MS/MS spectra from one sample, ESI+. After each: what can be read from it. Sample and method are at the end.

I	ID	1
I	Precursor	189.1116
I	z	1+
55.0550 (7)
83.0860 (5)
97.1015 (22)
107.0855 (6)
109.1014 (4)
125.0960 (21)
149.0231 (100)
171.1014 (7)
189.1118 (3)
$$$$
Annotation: [M+H]+ of C9H16O4; best candidate, uncertain: Azelaic acid, O=C(O)CCCCCCCC(=O)O. Some main peaks are unassigned, so the spectrum may be mixed. RT 8.0 min.

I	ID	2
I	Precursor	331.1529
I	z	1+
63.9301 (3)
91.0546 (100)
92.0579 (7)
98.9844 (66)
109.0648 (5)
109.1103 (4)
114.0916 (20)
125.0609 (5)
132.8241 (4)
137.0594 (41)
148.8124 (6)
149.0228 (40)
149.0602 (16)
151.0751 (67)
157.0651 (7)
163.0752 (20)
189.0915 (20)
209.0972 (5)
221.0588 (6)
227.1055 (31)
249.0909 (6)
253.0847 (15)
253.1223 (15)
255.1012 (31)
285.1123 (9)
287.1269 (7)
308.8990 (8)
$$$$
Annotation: C19H23O5+; most likely C19H22O5 as [M+H]+. No structure assigned. RT 8.0 min.
Peak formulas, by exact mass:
91.0546 C7H7+
109.0648 C7H9O+
137.0594 C8H9O2+
149.0228 C8H5O3+
149.0602 C9H9O2+
151.0751 C9H11O2+
157.0651 C11H9O+
163.0752 C10H11O2+
189.0915 C12H13O2+
227.1055 C15H15O2+
249.0909 C17H13O2+ (C2H10O3 lost)
253.0847 C16H13O3+ (C3H10O2 lost)
253.1223 C17H17O2+ (C2H6O3 lost)
255.1012 C16H15O3+ (C3H8O2 lost)
285.1123 C17H17O4+ (C2H6O lost)
287.1269 C17H19O4+ (C2H4O lost)

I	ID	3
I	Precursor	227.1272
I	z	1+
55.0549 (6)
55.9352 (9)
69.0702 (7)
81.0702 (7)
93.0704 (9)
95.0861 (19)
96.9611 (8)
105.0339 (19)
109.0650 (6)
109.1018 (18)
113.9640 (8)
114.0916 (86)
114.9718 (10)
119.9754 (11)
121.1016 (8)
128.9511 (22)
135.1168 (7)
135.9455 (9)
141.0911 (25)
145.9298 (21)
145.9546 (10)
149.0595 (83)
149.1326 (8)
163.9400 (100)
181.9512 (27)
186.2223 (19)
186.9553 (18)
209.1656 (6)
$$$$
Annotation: C12H19O4+; most likely C12H18O4 as [M+H]+. No structure assigned. Some main peaks are unassigned, so the spectrum may be mixed. RT 8.0 min.

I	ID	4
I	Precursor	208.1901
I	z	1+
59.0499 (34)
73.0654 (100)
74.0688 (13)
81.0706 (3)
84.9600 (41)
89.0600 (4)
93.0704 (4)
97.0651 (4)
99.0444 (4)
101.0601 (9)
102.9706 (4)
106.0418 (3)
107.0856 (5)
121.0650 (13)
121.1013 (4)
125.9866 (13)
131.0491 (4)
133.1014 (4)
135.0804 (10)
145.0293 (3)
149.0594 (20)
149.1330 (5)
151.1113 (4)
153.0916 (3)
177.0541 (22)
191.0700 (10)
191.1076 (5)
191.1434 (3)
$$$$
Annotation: Tentative composition C10H26NO3+. RT 8.1 min.
Peak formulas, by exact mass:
59.0499 C3H7O+
73.0654 C4H9O+
89.0600 C4H9O2+
93.0704 C7H9+
101.0601 C5H9O2+
107.0856 C8H11+

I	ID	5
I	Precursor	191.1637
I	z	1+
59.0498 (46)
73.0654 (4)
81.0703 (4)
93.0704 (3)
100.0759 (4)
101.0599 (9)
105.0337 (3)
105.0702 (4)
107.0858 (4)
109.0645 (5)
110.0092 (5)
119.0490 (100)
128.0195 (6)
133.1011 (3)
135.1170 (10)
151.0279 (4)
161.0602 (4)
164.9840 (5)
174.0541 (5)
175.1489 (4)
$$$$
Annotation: The ion is C10H23O3+. This scan alone may not settle the call. Some main peaks are unassigned, so the spectrum may be mixed. RT 8.1 min.

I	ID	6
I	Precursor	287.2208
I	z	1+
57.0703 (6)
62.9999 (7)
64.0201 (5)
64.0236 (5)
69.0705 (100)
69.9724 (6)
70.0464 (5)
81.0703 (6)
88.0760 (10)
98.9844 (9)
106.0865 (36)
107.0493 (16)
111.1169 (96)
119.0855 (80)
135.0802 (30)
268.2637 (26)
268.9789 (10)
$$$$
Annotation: [M+H]+ of C16H30O4, probably 2,2,4-Trimethyl-1,3-pentadienol diisobutyrate, CC(C)C(=O)OCC(C)(C)C(OC(=O)C(C)C)C(C)C. Likely class: Carboxylic acids and derivatives. RT 8.1 min.
Candidates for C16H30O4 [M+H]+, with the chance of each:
2,2,4-Trimethyl-1,3-pentadienol diisobutyrate, CC(C)C(=O)OCC(C)(C)C(OC(=O)C(C)C)C(C)C (79%)
not listed (21%)
Peak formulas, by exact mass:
57.0703 C4H9+
69.0705 C5H9+
81.0703 C6H9+
107.0493 C7H7O+
111.1169 C8H15+
119.0855 C9H11+
135.0802 C9H11O+

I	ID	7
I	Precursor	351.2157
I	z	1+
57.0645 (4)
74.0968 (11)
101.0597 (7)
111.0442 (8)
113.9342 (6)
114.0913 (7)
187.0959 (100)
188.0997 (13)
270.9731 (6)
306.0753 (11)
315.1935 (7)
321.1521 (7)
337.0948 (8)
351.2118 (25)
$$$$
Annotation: C20H31O5+; most likely C20H30O5 as [M+H]+. No structure assigned. This scan alone may not settle the call. RT 8.1 min.
Peak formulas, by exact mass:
101.0597 C5H9O2+
111.0442 C6H7O2+
187.0959 C9H15O4+

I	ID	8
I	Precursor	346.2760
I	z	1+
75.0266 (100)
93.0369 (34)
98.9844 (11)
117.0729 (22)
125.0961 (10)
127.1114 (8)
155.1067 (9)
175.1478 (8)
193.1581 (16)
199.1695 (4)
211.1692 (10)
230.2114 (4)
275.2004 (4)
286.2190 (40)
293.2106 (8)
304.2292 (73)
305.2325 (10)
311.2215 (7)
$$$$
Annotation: Tentative composition C19H40NO2S+. This scan alone may not settle the call. RT 8.2 min.
Peak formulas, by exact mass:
75.0266 C3H7S+
93.0369 C3H9OS+
117.0729 C6H13S+
125.0961 C8H13O+
127.1114 C8H15O+
155.1067 C9H15O2+
175.1478 C13H19+
199.1695 C12H23O2+
211.1692 C13H23O2+
286.2190 C16H32NOS+ (C3H8O lost)
304.2292 C16H34NO2S+ (C3H6 lost)

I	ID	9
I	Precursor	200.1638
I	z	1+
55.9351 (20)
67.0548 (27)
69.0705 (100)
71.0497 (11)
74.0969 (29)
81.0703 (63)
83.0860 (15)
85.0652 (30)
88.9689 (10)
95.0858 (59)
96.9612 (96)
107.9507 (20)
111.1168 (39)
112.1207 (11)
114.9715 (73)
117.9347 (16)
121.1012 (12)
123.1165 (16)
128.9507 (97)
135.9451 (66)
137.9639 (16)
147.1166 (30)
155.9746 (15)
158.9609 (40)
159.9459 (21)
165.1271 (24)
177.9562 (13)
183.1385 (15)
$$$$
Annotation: The ion is C11H22NO2+. This scan alone may not settle the call. Some main peaks are unassigned, so the spectrum may be mixed. RT 8.2 min.

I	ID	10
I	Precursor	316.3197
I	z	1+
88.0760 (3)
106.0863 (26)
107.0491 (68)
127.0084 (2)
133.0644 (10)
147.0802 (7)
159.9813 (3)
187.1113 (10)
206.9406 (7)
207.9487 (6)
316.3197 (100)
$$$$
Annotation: The ion is C19H42NO2+. RT 8.2 min.

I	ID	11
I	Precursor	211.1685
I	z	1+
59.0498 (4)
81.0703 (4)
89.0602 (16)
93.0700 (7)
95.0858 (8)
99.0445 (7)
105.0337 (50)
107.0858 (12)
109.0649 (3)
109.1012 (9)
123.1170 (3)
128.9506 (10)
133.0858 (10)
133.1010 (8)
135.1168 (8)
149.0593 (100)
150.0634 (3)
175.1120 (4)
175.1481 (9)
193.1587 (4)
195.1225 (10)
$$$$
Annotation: C13H23O2+; most likely C13H22O2 as [M+H]+. No structure assigned. Some main peaks are unassigned, so the spectrum may be mixed. RT 8.2 min.

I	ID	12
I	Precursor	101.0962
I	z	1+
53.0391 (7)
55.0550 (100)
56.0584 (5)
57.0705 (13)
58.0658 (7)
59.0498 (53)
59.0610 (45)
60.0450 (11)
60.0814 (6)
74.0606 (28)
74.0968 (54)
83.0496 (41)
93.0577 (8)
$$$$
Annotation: C6H13O+; most likely C6H12O as [M+H]+. No structure assigned. RT 8.2 min.

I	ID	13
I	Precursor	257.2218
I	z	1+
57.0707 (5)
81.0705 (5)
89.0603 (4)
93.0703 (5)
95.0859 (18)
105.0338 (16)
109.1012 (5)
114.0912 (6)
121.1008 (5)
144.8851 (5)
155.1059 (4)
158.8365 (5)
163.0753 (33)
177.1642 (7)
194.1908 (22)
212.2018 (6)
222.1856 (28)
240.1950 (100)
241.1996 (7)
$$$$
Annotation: C14H29N2O2+; most likely C14H25NO2 as [M+NH4]+. No structure assigned. RT 8.2 min.
Peak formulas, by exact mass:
57.0707 C4H9+
81.0705 C6H9+
93.0703 C7H9+
95.0859 C7H11+
105.0338 C7H5O+
109.1012 C8H13+
114.0912 C6H12NO+
121.1008 C9H13+
155.1059 C9H15O2+
177.1642 C13H21+ (CH8N2O2 lost)
194.1908 C13H24N+ (CH5NO2 lost)
212.2018 C13H26NO+ (CH3NO lost)
222.1856 C14H24NO+ (H2O + NH3 lost)
240.1950 C14H26NO2+ (NH3 lost)

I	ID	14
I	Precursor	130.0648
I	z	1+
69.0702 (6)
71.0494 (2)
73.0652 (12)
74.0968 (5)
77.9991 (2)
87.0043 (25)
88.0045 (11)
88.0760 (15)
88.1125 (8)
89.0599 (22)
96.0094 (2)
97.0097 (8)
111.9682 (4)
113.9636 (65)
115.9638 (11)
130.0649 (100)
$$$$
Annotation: Tentative composition C9H8N+. This spectrum alone may not be enough to confirm it. Some main peaks are unassigned, so the spectrum may be mixed. RT 8.2 min.

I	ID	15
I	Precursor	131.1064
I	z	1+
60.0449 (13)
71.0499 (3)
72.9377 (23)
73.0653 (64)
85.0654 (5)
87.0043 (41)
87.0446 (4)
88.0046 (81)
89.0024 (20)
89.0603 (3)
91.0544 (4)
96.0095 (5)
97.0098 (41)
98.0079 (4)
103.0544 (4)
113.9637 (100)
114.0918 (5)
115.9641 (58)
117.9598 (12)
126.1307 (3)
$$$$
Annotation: C7H15O2+; most likely C7H14O2 as [M+H]+. No structure assigned. Some main peaks are unassigned, so the spectrum may be mixed. RT 8.2 min.

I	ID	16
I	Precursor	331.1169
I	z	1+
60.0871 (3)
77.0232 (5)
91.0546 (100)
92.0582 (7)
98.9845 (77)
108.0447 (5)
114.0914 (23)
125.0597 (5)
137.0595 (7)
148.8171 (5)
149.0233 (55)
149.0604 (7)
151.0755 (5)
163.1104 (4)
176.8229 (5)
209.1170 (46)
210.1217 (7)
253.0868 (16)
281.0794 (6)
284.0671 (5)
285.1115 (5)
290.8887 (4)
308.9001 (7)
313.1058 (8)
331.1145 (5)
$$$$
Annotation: C18H19O6+; most likely C18H18O6 as [M+H]+. No structure assigned. This scan alone may not settle the call. RT 8.2 min.
Peak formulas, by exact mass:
77.0232 C2H5O3+
91.0546 C7H7+
125.0597 C7H9O2+
137.0595 C8H9O2+
149.0233 C8H5O3+
149.0604 C9H9O2+
151.0755 C9H11O2+
253.0868 C16H13O3+ (C2H6O3 lost)
281.0794 C17H13O4+ (CH6O2 lost)
285.1115 C17H17O4+ (CH2O2 lost)
313.1058 C18H17O5+ (H2O lost)
331.1145 precursor

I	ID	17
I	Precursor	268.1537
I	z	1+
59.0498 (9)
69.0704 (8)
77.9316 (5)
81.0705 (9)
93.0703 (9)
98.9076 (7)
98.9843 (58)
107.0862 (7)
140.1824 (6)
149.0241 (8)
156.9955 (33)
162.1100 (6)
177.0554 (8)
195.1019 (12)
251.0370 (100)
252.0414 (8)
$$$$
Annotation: Tentative composition C14H22NO4+. Another ion of the same compound would help confirm this. Some main peaks are unassigned, so the spectrum may be mixed. RT 8.2 min.

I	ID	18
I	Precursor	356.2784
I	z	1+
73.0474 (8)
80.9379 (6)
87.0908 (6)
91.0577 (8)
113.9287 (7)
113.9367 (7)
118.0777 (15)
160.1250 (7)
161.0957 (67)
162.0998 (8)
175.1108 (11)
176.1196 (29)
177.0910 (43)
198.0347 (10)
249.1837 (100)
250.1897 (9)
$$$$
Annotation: Tentative composition C20H38NO4+. Another ion of the same compound would help confirm this. RT 8.3 min.
Peak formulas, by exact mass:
118.0777 C9H10+•
161.0957 C11H13O+
175.1108 C12H15O+
176.1196 C12H16O+•
177.0910 C11H13O2+

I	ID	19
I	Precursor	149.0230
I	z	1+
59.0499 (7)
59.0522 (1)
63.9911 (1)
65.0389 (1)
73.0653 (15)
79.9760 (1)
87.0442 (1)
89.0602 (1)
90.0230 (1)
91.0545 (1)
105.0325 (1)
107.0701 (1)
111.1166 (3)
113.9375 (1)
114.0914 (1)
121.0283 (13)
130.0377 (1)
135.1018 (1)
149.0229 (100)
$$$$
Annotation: Tentative composition C8H5O3+. This scan alone may not settle the call. RT 8.3 min.

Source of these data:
The study covers: Bacteria, Fungi
MS platform: Q Exactive Plus
Setting: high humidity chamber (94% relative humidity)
Material: building material coupon swab
Study: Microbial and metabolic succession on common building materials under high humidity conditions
